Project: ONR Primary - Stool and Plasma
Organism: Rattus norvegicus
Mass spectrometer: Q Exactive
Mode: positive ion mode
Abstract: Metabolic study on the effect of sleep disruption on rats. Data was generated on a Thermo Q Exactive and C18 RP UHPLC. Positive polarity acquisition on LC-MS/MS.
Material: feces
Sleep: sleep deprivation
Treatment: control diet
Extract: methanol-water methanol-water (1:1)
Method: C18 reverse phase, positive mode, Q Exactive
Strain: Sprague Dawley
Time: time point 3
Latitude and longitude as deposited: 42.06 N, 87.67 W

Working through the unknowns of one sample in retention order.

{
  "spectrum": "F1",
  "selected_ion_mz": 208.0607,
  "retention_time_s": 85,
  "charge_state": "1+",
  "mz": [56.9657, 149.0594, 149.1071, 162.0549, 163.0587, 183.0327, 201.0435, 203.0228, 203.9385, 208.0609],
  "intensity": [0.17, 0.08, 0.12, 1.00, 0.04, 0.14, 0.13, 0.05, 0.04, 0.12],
  "ion": ["", "C9H9O2+ (loss of CHNO2)", "", "C9H8NO2+ (loss of CH2O2)", "", "", "", "", "", "C10H10NO4+ precursor"]
}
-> Likely formula C10H9NO4 ([M+H]+, ion C10H10NO4+). Estimated probability 0.89.
Possible structures for C10H9NO4 [M+H]+ (probability): JS-1, O=C(O)C1Cc2cc(O)c(O)cc2C=N1 (7%); O=C1NC(C(=O)O)Cc2ccc(O)cc21 (6%); 2-(5,6-dihydroxy-1H-indol-3-yl)acetic acid, O=C(O)Cc1c[nH]c2cc(O)c(O)cc12 (3%); something else (84%)

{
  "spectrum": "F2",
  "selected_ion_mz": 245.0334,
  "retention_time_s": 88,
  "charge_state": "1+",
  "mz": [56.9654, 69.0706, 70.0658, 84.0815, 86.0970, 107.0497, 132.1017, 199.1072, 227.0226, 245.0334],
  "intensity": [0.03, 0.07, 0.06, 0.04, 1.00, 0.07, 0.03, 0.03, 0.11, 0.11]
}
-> Losses from the precursor: H2O to 227.0226. Small ions: 107.0497 C7H7O+.

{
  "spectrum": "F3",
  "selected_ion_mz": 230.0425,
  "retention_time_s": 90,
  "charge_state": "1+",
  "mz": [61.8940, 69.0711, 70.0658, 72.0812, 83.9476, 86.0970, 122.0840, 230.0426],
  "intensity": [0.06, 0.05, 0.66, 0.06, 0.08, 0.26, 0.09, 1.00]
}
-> Ion formula C10H9NNaO4+; adduct and structure open. Another ion of the same compound would help confirm this.
